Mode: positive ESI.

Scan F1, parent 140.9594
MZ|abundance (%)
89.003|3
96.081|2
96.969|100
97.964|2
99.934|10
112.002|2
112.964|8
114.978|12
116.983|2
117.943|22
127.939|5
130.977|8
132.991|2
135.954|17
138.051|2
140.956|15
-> Reads as inorganic or metal-containing ion. Elutes at 0.2 min.

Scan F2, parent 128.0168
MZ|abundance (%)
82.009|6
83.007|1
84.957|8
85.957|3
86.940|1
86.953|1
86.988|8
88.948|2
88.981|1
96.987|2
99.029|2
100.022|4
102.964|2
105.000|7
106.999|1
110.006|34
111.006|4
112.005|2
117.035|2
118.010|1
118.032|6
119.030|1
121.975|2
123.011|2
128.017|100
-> [M+H]+ of C5H5NOS; best candidate, uncertain: Pyrithione, On1ccccc1=S. Class: Pyridines and derivatives. Elutes at 0.2 min.
Fragment ions: 86.988 C3H3OS+ (C2H3N lost); 100.022 C4H6NS+ (CO lost); 110.006 C5H4NS+ (H2O lost); 128.017 C5H6NOS+ (precursor)
Structure candidates for C5H5NOS [M+H]+, most likely first: Pyrithione, On1ccccc1=S, p=65%; something else, p=35%

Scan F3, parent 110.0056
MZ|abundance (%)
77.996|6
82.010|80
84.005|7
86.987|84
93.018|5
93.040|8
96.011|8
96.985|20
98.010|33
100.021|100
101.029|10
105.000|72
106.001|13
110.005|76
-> The ion is C5H4NS+. This ion alone may not settle the call. Some main peaks are unassigned, so the spectrum may be mixed. Elutes at 0.2 min.

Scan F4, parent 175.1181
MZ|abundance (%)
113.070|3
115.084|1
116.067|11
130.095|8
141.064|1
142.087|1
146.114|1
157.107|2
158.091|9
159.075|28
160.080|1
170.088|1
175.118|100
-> The ion is C6H15N4O2+. Elutes at 0.2 min.
Fragment ions: 113.070 C5H9N2O+ (CH6N2O lost); 130.095 C5H12N3O+ (CH3NO lost); 157.107 C6H13N4O+ (H2O lost); 158.091 C6H12N3O2+ (NH3 lost); 175.118 C6H15N4O2+ (precursor)

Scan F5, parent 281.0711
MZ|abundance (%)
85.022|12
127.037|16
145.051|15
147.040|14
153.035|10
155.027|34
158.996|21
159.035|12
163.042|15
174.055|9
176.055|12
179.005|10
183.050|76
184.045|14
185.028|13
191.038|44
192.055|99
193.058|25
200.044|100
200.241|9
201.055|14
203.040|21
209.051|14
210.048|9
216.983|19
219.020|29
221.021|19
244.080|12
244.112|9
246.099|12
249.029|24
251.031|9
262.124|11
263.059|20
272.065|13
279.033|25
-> Probably not a sample metabolite as such: calcium adduct ion, CaC12H17O5+. Elutes at 0.3 min.

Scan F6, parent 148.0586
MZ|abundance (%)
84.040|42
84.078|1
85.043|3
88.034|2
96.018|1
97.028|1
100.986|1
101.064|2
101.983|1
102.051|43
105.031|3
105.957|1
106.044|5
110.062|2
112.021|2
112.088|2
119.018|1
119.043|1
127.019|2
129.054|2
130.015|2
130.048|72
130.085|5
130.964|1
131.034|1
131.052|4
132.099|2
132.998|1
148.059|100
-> Tentative composition C5H10NO4+. This scan alone may not settle the call. Elutes at 0.3 min.

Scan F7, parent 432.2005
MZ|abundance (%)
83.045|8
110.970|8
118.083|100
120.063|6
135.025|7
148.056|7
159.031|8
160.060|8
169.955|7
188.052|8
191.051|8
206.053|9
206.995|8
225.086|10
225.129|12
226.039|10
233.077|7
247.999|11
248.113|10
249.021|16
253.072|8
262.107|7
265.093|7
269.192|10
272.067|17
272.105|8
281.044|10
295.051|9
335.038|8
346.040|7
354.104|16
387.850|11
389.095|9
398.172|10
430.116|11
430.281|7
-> Tentative composition C23H30NO7+. This scan alone may not settle the call. Elutes at 0.3 min.

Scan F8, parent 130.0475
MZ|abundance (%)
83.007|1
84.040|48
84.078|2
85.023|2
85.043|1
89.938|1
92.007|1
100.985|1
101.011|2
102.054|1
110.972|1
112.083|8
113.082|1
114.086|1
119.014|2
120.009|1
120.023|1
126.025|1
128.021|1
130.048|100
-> The ion is C3H9NNaO3+. This scan alone may not settle the call. Elutes at 0.3 min.
Fragment ions: 84.040 C2H7NNaO+ (CH2O2 lost); 130.048 C3H9NNaO3+ (precursor)

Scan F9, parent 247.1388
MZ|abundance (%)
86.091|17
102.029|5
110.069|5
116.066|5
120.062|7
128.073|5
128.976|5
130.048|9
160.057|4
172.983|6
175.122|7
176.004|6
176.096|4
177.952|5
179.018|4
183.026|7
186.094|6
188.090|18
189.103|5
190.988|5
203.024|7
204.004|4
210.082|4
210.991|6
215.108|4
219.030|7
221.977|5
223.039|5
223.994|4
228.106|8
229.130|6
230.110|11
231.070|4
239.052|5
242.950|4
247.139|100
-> Tentative composition C9H19N4O4+. This scan alone may not settle the call. Elutes at 0.3 min.

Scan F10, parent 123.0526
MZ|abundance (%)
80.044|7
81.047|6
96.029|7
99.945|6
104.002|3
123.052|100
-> Tentative composition CH7N4O3+. This scan alone may not settle the call. Elutes at 0.3 min.

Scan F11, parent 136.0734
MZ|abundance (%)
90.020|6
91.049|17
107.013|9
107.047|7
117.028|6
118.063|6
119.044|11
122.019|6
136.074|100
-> Tentative composition C6H11NNaO+. This scan alone may not settle the call. Elutes at 0.4 min.

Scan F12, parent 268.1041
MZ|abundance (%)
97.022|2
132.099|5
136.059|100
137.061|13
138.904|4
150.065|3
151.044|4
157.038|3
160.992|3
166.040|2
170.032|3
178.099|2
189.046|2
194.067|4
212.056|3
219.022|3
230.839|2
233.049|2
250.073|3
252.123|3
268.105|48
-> Tentative composition C10H14N5O4+. Elutes at 0.4 min.
Fragment ions: 136.059 C4H10NO4+ (C6H4N4 lost); 268.105 C10H14N5O4+ (precursor)

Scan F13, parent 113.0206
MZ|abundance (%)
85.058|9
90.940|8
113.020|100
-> Reads as inorganic or metal-containing ion. This scan alone may not settle the call. Elutes at 0.4 min.

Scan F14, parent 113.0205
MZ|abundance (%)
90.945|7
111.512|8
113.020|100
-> Reads as inorganic or metal-containing ion. This scan alone may not settle the call. Elutes at 0.5 min.

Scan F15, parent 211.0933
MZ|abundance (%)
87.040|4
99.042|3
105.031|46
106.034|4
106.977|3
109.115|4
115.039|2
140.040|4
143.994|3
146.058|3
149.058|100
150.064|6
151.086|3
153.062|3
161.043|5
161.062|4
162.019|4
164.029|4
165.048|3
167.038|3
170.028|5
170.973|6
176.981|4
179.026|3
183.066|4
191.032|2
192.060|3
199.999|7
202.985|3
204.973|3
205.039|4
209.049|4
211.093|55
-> Tentative composition C9H16NaO4+. This scan alone may not settle the call. Elutes at 0.5 min.
Fragment ions: 105.031 C5H6NaO+ (C4H10O3 lost); 211.093 C9H16NaO4+ (precursor)

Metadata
Species: Homo sapiens
Acquired on: maXis
Material: skin
Clinical group: healthy
Data set: DrugMetabolism
Tags: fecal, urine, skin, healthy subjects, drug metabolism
